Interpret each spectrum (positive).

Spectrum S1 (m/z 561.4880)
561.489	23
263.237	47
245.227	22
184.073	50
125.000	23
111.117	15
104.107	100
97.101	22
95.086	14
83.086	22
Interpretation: Fragments with one fitting formula: 111.117 C8H15+, 104.107 C5H14NO+, 97.101 C7H13+, 95.086 C7H11+, 83.086 C6H11+. Often a marker: 104.107 (choline); isomers are possible. RT = 10.0 min

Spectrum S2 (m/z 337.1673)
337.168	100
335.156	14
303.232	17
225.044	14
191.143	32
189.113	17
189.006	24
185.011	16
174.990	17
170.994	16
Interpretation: Reads as metal adduct ion. A better scan would help confirm this. Confidence 0.86. RT = 10.0 min

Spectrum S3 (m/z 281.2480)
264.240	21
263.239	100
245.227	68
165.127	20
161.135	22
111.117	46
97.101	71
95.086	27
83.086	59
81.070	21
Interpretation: Likely formula C18H32O2 ([M+H]+, ion C18H33O2+). Confidence 0.84. RT = 10.1 min.
Fragment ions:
245.227 C18H29+ (2 H2O lost)
165.127 C11H17O+
111.117 C8H15+
97.101 C7H13+
95.086 C7H11+
83.086 C6H11+
81.070 C6H9+

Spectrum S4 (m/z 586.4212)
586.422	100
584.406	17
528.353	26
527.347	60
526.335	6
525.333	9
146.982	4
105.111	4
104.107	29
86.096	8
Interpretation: Likely the lipid LPC O-22:1 (C30H62NO6P, [M+Na]+). Confidence 0.75. RT = 10.1 min.
Fragment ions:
586.422 C30H62NNaO6P+ (precursor)
527.347 C27H53NaO6P+ (C3H9N lost)
146.982 C2H5NaO4P+
104.107 C5H14NO+
86.096 C5H12N+

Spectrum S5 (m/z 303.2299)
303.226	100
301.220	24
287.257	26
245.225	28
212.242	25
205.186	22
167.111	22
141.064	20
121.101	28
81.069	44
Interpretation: Fragments with one fitting formula: 121.101 C9H13+. RT = 10.1 min

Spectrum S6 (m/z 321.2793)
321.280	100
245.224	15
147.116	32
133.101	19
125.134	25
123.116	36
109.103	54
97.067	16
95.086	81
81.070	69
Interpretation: Composition C21H37O2+; not identified further. RT = 10.1 min

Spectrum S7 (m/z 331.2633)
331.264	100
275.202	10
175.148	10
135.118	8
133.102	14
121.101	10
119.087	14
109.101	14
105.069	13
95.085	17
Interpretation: Composition C22H35O2+; not identified further. RT = 10.1 min

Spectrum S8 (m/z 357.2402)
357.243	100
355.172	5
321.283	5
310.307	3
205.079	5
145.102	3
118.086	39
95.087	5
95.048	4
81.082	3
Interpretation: Ion formula probably C21H34NaO3+. A better scan would help confirm this. RT = 10.2 min

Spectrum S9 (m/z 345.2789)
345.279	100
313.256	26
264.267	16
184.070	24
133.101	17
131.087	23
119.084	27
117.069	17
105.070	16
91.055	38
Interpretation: Fragments with one fitting formula: 133.101 C10H13+, 105.070 C8H9+. RT = 10.2 min

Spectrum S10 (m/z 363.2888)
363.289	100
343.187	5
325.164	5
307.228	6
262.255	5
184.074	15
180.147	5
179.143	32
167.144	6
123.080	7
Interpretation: Unassigned. RT = 10.2 min

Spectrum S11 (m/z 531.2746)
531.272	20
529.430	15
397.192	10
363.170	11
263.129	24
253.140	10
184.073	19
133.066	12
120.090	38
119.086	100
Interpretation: Fragments with one fitting formula: 119.086 C9H11+. RT = 10.3 min

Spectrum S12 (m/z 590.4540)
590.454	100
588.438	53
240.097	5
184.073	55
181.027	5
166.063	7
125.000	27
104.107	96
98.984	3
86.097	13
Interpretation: Tentatively the lipid LPC O-24:2 (C32H64NO6P, [M+H]+). Confidence 0.52. RT = 10.3 min.
Fragment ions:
590.454 C32H65NO6P+ (precursor)
184.073 C5H15NO4P+
166.063 C5H13NO3P+
125.000 C2H6O4P+
104.107 C5H14NO+
86.097 C5H12N+

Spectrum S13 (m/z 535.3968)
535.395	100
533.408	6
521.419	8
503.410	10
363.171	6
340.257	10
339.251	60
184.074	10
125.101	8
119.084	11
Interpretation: Ion formula probably C30H56NaO6+. A better scan would help confirm this. Confidence 0.75. RT = 10.3 min.
Fragment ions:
535.395 C30H56NaO6+ (precursor)
339.251 C18H36NaO4+
184.074 C9H12O4+•

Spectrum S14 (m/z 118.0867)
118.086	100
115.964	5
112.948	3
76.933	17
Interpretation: Composition C5H12NO2+; not identified further. A better scan would help confirm this. RT = 10.3 min

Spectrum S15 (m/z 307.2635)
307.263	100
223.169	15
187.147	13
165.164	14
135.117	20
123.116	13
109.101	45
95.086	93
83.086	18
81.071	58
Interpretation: Likely formula C20H34O2 ([M+H]+, ion C20H35O2+). Confidence 0.81. RT = 10.4 min.
Fragment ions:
307.263 C20H35O2+ (precursor)
223.169 C14H23O2+ (C6H12 lost)
165.164 C12H21+
135.117 C10H15+
109.101 C8H13+
95.086 C7H11+
83.086 C6H11+

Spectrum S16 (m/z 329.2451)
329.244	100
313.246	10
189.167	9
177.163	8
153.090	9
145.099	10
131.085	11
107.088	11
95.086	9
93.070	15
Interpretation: Ion formula probably C20H34NaO2+. RT = 10.4 min

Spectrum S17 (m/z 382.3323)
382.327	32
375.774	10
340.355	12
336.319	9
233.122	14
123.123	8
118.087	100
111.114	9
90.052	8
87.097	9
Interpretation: Composition C23H44NO3+; not identified further. RT = 10.4 min

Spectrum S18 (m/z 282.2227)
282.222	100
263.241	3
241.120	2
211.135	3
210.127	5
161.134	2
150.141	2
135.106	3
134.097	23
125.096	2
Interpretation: Likely formula C20H27N ([M+H]+, ion C20H28N+). A better scan would help confirm this. Confidence 0.74. RT = 10.4 min.
Fragment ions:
282.222 C20H28N+ (precursor)
211.135 C15H17N+•
210.127 C15H16N+ (C5H12 lost)
161.134 C12H17+
134.097 C9H12N+

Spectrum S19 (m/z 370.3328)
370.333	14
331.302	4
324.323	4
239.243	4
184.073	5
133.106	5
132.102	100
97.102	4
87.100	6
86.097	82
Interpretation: Composition C22H44NO3+; not identified further. A better scan would help confirm this. Confidence 0.97. RT = 10.5 min.
Fragment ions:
370.333 C22H44NO3+ (precursor)
132.102 C6H14NO2+
97.102 C7H13+
86.097 C5H12N+

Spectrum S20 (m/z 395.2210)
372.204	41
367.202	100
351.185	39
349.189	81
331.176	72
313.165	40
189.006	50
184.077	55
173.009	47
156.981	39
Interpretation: Likely iron adduct ion: FeC17H38N3O2Na+. Confidence 0.70. RT = 10.6 min

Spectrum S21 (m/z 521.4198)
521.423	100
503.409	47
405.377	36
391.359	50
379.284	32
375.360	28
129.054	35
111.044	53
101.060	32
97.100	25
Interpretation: Losses from the precursor: H2O to 503.409. Fragments with one fitting formula: 111.044 C6H7O2+, 101.060 C5H9O2+. RT = 10.6 min

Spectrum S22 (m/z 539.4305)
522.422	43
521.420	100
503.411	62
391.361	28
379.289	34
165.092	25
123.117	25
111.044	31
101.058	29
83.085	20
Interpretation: Ion formula probably C32H59O6+. RT = 10.6 min

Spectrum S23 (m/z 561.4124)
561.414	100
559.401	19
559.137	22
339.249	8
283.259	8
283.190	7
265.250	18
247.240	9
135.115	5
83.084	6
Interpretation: Ion formula probably C32H58NaO6+. Another ion of the same compound would help confirm this. RT = 10.7 min

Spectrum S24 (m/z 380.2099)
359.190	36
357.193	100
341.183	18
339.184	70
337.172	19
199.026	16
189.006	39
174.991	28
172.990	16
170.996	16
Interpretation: Reads as metal adduct ion. Confidence 0.67. RT = 10.8 min

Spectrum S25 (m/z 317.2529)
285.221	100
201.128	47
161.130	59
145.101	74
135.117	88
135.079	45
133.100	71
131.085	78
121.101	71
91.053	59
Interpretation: No confident match or formula. RT = 10.8 min

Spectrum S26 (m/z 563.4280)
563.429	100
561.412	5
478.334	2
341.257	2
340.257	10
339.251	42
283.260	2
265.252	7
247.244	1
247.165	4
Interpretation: Likely formula C32H60O6 ([M+Na]+, ion C32H60NaO6+). A better scan would help confirm this. Confidence 0.72. RT = 10.8 min.
Fragment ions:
563.429 C32H60NaO6+ (precursor)
339.251 C18H36NaO4+

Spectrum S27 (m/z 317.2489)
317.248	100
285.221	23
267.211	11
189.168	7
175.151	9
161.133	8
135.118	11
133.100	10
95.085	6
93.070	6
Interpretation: Tentatively the lipid FA 20:5 methyl ester (C21H32O2, [M+H]+). Confidence 0.55. RT = 10.8 min.
Fragment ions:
317.248 C21H33O2+ (precursor)
285.221 C20H29O+ (CH4O lost)
267.211 C20H27+ (CH6O2 lost)
161.133 C12H17+
135.118 C10H15+
95.085 C7H11+
93.070 C7H9+

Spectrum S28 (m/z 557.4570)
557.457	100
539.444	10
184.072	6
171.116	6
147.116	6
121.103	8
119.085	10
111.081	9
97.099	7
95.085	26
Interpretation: Ion formula probably C36H61O4+. RT = 10.9 min

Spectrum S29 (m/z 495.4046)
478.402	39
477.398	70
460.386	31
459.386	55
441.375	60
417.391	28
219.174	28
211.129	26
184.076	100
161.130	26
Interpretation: No confident match or formula. RT = 10.9 min

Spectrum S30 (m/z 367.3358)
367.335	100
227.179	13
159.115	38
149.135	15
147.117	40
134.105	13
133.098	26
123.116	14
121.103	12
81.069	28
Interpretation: Tentatively cholest-5-ene-3beta,24-diol, CC(C)C(O)CCC(C)C1CCC2C3CC=C4CC(O)CCC4(C)C3CCC12C or a related isomer (C27H46O2, [M+H-2H2O]+). RT = 11.0 min

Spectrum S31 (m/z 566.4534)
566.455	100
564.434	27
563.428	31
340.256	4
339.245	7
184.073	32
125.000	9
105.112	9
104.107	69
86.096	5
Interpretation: Fragments with one fitting formula: 104.107 C5H14NO+, 86.096 C5H12N+. Often a marker: 104.107 (choline); isomers are possible. RT = 11.0 min

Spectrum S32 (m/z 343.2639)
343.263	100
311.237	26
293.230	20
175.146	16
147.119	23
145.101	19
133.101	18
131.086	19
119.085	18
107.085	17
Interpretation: Composition C23H35O2+; not identified further. A better scan would help confirm this. Confidence 0.95. RT = 11.1 min.
Fragment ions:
343.263 C23H35O2+ (precursor)
311.237 C22H31O+ (CH4O lost)
145.101 C11H13+
133.101 C10H13+
131.086 C10H11+
119.085 C9H11+
107.085 C8H11+

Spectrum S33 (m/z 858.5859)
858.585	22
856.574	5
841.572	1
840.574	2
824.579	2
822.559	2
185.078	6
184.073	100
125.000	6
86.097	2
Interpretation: Likely formula C46H84NO11P ([M+H]+, ion C46H85NO11P+). Confidence 0.77. RT = 11.3 min.
Fragment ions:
858.585 C46H85NO11P+ (precursor)
184.073 C5H15NO4P+
125.000 C2H6O4P+
Ranked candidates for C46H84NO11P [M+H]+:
CCC=CCC(C=CC1C2CC(OO2)C1CC=CCCCC(=O)OC(COCCCCCCCCCCCCCCCCCC)COP(=O)([O-])OCC[N+](C)(C)C)OO (5%)
CCCCCCCCCCCCCCCCCC(=O)OCC(COP(=O)([O-])OCC[N+](C)(C)C)OC(=O)CCCC=CCC1C(O)CC(=O)C1C=CC(O)CCCCC (4%)
something else (91%)

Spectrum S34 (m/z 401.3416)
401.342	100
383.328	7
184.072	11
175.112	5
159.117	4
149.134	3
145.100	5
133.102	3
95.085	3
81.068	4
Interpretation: Fragments with one fitting formula: 159.117 C12H15+, 133.102 C10H13+. RT = 11.3 min

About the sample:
Organism or sample type: Homo sapiens
Acquired on: maXis 4G
Preparation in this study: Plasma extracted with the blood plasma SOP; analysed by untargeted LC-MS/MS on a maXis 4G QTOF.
Material: blood plasma
Clinical group: healthy
Data set: Nobel twin study blood plasma
Keywords: blood, serum, twins, NAFLD, Cirrhosis
